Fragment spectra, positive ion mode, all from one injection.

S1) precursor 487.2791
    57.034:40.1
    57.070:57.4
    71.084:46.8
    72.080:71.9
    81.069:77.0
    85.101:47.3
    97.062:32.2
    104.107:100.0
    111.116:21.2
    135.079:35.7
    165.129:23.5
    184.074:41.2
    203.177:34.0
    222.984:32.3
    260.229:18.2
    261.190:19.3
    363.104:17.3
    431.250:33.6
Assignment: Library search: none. Formula: undetermined. Small ions: 111.116 C8H15+, 104.107 C5H14NO+, 85.101 C6H13+, 81.069 C6H9+, 72.080 C4H10N+, 71.084 C5H11+, 57.070 C4H9+, 57.034 C3H5O+. Observed at 255 s.

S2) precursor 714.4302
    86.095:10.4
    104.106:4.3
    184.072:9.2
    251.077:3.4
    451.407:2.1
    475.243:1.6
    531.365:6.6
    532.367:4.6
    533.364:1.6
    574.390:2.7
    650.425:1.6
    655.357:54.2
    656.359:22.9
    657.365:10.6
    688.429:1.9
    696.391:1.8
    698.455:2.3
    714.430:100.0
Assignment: Best ion formula, uncertain: C35H66NNaO10P+. Observed at 261 s.
Fragment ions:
- 86.095 C5H12N+
- 104.106 C5H14NO+
- 655.357 C32H57NaO10P+ (C3H9N lost)
- 714.430 C35H66NNaO10P+ precursor

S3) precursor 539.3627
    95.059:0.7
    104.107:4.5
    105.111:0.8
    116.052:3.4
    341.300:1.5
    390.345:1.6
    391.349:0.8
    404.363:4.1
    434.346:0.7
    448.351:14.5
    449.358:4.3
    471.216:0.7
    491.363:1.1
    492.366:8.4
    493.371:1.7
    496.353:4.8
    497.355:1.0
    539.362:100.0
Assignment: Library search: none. Formula: undetermined. Neutral losses: HNCO to 496.353. Small ions: 104.107 C5H14NO+. Observed at 265 s.

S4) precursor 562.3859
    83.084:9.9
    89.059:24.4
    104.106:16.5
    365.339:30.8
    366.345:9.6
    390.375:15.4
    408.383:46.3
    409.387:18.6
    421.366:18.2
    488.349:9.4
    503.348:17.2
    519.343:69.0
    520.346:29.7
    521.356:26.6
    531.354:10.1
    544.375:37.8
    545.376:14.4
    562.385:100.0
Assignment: Best ion formula, uncertain: C29H57NO7P+. Observed at 271 s.
Fragment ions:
- 104.106 C5H14NO+
- 365.339 C24H45O2+ (C5H12NO5P lost)
- 408.383 C26H50NO2+ (C3H7O5P lost)
- 421.366 C27H49O3+ (C2H8NO4P lost)
- 488.349 C26H51NO5P+ (C3H6O2 lost)
- 503.348 C27H52O6P+ (C2H5NO lost)
- 519.343 C27H52O7P+ (C2H5N lost)
- 521.356 C27H54O7P+ (C2H3N lost)
- 544.375 C29H55NO6P+ (H2O lost)
- 562.385 C29H57NO7P+ precursor

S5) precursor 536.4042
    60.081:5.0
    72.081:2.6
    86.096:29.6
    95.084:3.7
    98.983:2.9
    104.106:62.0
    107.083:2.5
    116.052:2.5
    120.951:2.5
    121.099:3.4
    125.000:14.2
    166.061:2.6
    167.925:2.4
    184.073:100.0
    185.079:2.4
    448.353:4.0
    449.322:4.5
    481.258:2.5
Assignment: Likely formula C28H58NO6P ([M+H]+, ion C28H59NO6P+). Class: Glycerophospholipids. Observed at 274 s.
Chance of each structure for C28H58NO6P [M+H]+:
- CCCCCCCCCCCCCCCCCCOCC(CP(=O)([O-])OCC[N+](C)(C)C)OC(C)=O: 0.06
- CCCCCCCCCCCCC=CCCCCCOCC(COP(=O)([O-])OCC[N+](C)(C)C)OC: 0.05
- none of these: 0.89
Fragment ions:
- 60.081 C3H10N+
- 86.096 C5H12N+
- 104.106 C5H14NO+
- 125.000 C2H6O4P+
- 184.073 C5H15NO4P+
- 448.353 C24H51NO4P+ (C4H8O2 lost)

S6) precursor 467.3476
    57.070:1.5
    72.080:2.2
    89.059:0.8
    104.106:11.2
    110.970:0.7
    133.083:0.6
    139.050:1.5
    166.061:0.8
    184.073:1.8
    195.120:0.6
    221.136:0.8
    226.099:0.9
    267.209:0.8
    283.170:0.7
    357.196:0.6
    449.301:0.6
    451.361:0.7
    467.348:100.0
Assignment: Best ion formula, uncertain: C26H47N2O5+. This spectrum alone may not be enough to confirm it. Observed at 290 s.
Fragment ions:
- 57.070 C4H9+
- 72.080 C4H10N+
- 104.106 C5H14NO+
- 139.050 C6H7N2O2+
- 467.348 C26H47N2O5+ precursor

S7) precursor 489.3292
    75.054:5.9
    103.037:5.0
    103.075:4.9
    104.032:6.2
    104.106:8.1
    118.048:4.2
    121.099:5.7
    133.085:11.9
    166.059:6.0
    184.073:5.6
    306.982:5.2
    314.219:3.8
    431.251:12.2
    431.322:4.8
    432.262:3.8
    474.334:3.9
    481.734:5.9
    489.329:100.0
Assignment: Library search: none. Formula: undetermined. Small ions: 104.106 C5H14NO+, 103.075 C5H11O2+, 75.054 C2H7N2O+. Observed at 291 s.

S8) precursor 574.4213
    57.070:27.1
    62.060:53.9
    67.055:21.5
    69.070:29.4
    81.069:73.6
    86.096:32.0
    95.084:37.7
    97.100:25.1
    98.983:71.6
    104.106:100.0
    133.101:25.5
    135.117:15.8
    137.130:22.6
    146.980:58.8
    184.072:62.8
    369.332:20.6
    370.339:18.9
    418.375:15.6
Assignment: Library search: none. Formula: undetermined. Small ions: 133.101 C10H13+, 104.106 C5H14NO+, 97.100 C7H13+, 86.096 C5H12N+, 81.069 C6H9+, 69.070 C5H9+, 62.060 C2H8NO+, 57.070 C4H9+. Observed at 292 s.

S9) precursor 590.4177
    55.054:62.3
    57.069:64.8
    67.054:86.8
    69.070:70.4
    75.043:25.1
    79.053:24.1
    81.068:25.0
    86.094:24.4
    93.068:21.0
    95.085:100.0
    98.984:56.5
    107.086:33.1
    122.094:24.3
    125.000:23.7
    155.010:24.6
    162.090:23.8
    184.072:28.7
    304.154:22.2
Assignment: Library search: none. Formula: undetermined. Small ions: 95.085 C7H11+, 93.068 C7H9+, 79.053 C6H7+, 75.043 C3H7O2+, 69.070 C5H9+, 67.054 C5H7+, 57.069 C4H9+, 55.054 C4H7+. Observed at 301 s.

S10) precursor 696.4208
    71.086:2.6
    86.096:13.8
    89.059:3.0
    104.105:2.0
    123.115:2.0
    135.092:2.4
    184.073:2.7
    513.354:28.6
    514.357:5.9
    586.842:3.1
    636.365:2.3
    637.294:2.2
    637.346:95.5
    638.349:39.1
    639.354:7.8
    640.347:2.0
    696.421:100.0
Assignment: Likely formula C35H64NO9P ([M+Na]+, ion C35H64NNaO9P+). Observed at 302 s.
Chance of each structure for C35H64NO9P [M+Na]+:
- CCCCCCCCCCCCCCCC(=O)OCC(COP(=O)([O-])OCC[N+](C)(C)C)OC(=O)CCCCCCc1ccco1 (in silico): 0.06
- none of these: 0.94
Fragment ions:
- 86.096 C5H12N+
- 637.346 C32H55NaO9P+ (C3H9N lost)
- 696.421 C35H64NNaO9P+ precursor

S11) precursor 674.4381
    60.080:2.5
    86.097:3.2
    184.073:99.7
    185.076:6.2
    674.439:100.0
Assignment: Best ion formula, uncertain: C35H65NO9P+. Class: Glycerophospholipids. Observed at 303 s.
Fragment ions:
- 184.073 C5H15NO4P+
- 674.439 C35H65NO9P+ precursor

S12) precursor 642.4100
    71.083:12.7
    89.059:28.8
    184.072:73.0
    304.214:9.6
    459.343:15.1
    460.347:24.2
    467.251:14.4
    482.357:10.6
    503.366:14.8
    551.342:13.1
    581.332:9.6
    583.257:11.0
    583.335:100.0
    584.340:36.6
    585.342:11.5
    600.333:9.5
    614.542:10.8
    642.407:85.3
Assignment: Likely the lipid PC 24:1 (C32H62NO8P, [M+Na]+). Observed at 306 s.
Fragment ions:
- 467.251 C23H41NaO6P+ (C9H21NO2 lost)
- 503.366 C29H52NaO5+ (C3H10NO3P lost)
- 551.342 C29H53NaO6P+ (C3H9NO2 lost)
- 583.335 C29H53NaO8P+ (C3H9N lost)
- 642.407 C32H62NNaO8P+ precursor

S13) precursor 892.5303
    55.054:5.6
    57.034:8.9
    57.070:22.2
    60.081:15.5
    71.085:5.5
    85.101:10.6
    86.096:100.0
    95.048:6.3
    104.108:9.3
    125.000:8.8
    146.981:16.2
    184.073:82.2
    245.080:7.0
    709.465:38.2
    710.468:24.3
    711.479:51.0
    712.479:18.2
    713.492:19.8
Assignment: Best ion formula, uncertain: C46H80NNaO12P+. This scan alone may not settle the call. Observed at 308 s.
Chance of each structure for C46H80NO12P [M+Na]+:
- CCC=CCC(C=CC1C2CC(OO2)C1CC=CCCCC(=O)OC(COC(=O)CCCCCCCC=CCCCCCCCC)COP(=O)([O-])OCC[N+](C)(C)C)OO: 0.08
- CCC=CCC=CCC=CCCCCCCCC(=O)OCC(COP(=O)([O-])OCC[N+](C)(C)C)OC(=O)CCCCC(=O)CC1C(O)CC(O)C1C=CC(O)CCCCC: 0.03
- none of these: 0.89
Fragment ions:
- 55.054 C4H7+
- 57.034 C3H5O+
- 57.070 C4H9+
- 60.081 C3H10N+
- 71.085 C5H11+
- 85.101 C6H13+
- 86.096 C5H12N+
- 95.048 C6H7O+
- 146.981 C2H5NaO4P+
- 245.080 C14H13O4+

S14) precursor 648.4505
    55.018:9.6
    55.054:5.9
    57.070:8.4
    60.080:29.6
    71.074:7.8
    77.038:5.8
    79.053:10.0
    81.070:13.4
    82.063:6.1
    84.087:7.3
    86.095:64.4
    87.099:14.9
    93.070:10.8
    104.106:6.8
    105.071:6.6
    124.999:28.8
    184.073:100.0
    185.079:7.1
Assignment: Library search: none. Formula: undetermined. Small ions: 104.106 C5H14NO+, 93.070 C7H9+, 86.095 C5H12N+, 81.070 C6H9+, 79.053 C6H7+, 77.038 C6H5+, 60.080 C3H10N+, 57.070 C4H9+, 55.054 C4H7+, 55.018 C3H3O+. Observed at 312 s.

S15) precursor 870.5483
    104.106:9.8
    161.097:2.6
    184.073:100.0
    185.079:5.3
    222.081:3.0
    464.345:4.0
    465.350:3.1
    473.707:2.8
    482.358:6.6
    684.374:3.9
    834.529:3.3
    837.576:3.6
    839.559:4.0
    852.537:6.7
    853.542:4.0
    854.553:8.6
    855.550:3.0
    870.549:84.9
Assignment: Best ion formula, uncertain: C46H81NO12P+. Observed at 327 s.
Chance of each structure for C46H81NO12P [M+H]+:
- CCCCCC(O)C=CC1C(=O)CC(O)C1CCCCCCC(=O)OCC(COP(=O)(O)OCC[N+](C)(C)C)OC(=O)CCCCCCCCc1oc(CCC)c(C)c1C: 0.06
- CCCCCC(O)C=CC1C(=O)CC(O)C1CCCCCCC(=O)OC(COC(=O)CCCCCCCCc1oc(CCC)c(C)c1C)COP(=O)(O)OCC[N+](C)(C)C: 0.06
- none of these: 0.88
Fragment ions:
- 104.106 C5H14NO+
- 184.073 C5H15NO4P+
- 852.537 C46H79NO11P+ (H2O lost)
- 870.549 C46H81NO12P+ precursor

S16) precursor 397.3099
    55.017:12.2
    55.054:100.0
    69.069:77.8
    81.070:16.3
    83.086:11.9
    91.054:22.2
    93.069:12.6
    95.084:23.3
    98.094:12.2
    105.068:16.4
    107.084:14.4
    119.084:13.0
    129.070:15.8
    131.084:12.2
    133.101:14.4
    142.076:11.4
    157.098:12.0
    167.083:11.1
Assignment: Best ion formula, uncertain: C27H41O2+. Observed at 327 s.
Chance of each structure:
- CC(C)CCCC(C)C1CCC2C3C=CC4=CC(=O)C5OC5C4(C)C3CCC12C as [M+H]+: 0.27
- CC(C)CCCC(C)C1CCC2C3C4OC4C4=CC(=O)C=CC4(C)C3CCC12C as [M+H]+: 0.03
- Gitogenin, CC1CCC2(OC1)OC1CC3C4CCC5CC(O)C(O)CC5(C)C4CCC3(C)C1C2C as [M+H-2H2O]+: 0.03
- none of these: 0.67
Fragment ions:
- 55.017 C3H3O+
- 55.054 C4H7+
- 69.069 C5H9+
- 81.070 C6H9+
- 83.086 C6H11+
- 91.054 C7H7+
- 93.069 C7H9+
- 95.084 C7H11+
- 119.084 C9H11+
- 129.070 C10H9+
- 131.084 C10H11+
- 133.101 C10H13+
- 142.076 C11H10+•

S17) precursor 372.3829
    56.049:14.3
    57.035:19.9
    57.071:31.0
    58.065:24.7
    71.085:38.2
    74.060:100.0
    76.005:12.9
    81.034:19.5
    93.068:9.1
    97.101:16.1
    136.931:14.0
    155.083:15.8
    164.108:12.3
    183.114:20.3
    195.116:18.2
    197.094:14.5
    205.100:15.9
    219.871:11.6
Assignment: Likely formula C23H49NO2 ([M+H]+, ion C23H50NO2+). This scan alone may not settle the call. Observed at 335 s.
Fragment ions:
- 56.049 C3H6N+
- 57.071 C4H9+
- 58.065 C3H8N+
- 71.085 C5H11+
- 74.060 C3H8NO+
- 97.101 C7H13+

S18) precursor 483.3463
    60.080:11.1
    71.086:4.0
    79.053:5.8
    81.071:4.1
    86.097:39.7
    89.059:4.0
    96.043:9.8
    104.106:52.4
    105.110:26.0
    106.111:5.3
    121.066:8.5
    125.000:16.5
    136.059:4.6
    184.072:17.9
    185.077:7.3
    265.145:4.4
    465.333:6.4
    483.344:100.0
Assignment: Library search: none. Formula: undetermined. Neutral losses: H2O to 465.333. Small ions: 104.106 C5H14NO+, 89.059 C4H9O2+, 86.097 C5H12N+, 79.053 C6H7+, 71.086 C5H11+, 60.080 C3H10N+. Observed at 337 s.

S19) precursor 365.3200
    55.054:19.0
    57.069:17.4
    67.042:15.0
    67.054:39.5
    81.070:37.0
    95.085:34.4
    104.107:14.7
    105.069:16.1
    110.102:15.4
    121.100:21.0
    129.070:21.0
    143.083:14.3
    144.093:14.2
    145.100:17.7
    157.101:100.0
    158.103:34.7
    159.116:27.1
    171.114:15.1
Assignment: Best ion formula, uncertain: C27H41+. Observed at 339 s.
Chance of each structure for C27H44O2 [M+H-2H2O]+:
- alfacalcidol, C=C1C(=CC=C2CCCC3(C)C2CCC3C(C)CCCC(C)C)CC(O)CC1O: 0.25
- 7-Oxocholesterol, CC(C)CCCC(C)C1CCC2C3C(=O)C=C4CC(O)CCC4(C)C3CCC12C: 0.08
- CC(C)=CCCC(C)C1CCC2C3C(O)C=C4CC(O)CCC4(C)C3CCC12C: 0.06
- none of these: 0.61
Fragment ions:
- 55.054 C4H7+
- 57.069 C4H9+
- 67.054 C5H7+
- 81.070 C6H9+
- 95.085 C7H11+
- 105.069 C8H9+
- 121.100 C9H13+
- 144.093 C11H12+•
- 145.100 C11H13+
- 159.116 C12H15+

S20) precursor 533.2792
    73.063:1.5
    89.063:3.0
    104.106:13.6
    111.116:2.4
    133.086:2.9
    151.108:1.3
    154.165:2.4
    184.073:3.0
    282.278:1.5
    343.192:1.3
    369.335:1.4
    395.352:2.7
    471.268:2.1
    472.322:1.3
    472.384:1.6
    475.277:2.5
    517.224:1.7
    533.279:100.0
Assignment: Composition C35H37N2O3+; not identified further. This scan alone may not settle the call. Observed at 339 s.

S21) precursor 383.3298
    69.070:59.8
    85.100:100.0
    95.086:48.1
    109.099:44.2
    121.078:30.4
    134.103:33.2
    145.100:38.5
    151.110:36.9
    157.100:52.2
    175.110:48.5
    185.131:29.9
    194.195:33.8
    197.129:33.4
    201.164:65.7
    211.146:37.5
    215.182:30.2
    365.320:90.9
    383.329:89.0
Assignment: Best ion formula, uncertain: C27H43O+. Some main peaks are unassigned, so the spectrum may be mixed. Observed at 340 s.

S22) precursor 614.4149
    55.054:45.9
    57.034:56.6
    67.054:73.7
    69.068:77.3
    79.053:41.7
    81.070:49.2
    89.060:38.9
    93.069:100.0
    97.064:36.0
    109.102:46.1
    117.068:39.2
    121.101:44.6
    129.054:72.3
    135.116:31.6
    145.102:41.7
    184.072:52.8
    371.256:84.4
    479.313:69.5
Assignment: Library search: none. Formula: undetermined. Small ions: 135.116 C10H15+, 129.054 C6H9O3+, 121.101 C9H13+, 93.069 C7H9+, 89.060 C4H9O2+, 81.070 C6H9+, 79.053 C6H7+, 67.054 C5H7+, 57.034 C3H5O+, 55.054 C4H7+. Observed at 342 s.

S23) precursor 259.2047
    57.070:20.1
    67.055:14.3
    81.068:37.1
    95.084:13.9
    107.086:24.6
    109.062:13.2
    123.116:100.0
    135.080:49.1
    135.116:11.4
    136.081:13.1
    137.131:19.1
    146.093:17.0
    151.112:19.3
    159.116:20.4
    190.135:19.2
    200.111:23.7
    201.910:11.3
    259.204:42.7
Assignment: Best ion formula, uncertain: C18H27O+. Observed at 342 s.
Fragment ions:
- 57.070 C4H9+
- 107.086 C8H11+ (C10H16O lost)
- 123.116 C9H15+ (C9H12O lost)
- 135.080 C9H11O+ (C9H16 lost)
- 135.116 C10H15+ (C8H12O lost)
- 137.131 C10H17+ (C8H10O lost)
- 159.116 C12H15+ (C6H12O lost)
- 190.135 C13H18O+•
- 259.204 C18H27O+ precursor

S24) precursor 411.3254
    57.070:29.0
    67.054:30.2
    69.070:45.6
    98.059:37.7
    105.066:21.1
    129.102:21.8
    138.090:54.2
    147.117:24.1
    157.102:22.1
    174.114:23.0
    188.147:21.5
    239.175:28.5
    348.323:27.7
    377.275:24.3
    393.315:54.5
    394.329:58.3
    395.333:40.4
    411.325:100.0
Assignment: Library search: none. Formula: undetermined. Small ions: 147.117 C11H15+, 129.102 C6H13N2O+, 69.070 C5H9+, 67.054 C5H7+, 57.070 C4H9+. Observed at 343 s.

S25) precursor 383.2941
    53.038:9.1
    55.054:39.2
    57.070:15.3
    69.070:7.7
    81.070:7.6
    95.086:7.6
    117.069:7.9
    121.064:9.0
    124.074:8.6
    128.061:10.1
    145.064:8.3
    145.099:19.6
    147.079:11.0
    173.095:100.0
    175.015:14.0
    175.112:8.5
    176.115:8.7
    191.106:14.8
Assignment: Best ion formula, uncertain: C26H39O2+. Observed at 351 s.
Fragment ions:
- 53.038 C4H5+
- 55.054 C4H7+
- 57.070 C4H9+
- 69.070 C5H9+
- 81.070 C6H9+
- 95.086 C7H11+
- 117.069 C9H9+
- 121.064 C8H9O+
- 128.061 C10H8+•
- 145.064 C10H9O+
- 147.079 C10H11O+
- 173.095 C12H13O+
- 175.112 C12H15O+
- 191.106 C12H15O2+ (C14H24 lost)

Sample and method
Organism or sample type: Tunicata
Mass spectrometer: 6545 Q-TOF LC/MS
Preparation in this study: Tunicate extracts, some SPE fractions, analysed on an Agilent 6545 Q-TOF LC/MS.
Material: tunicate
Method: Agilent 6545 Q-TOF LC/MS
Title: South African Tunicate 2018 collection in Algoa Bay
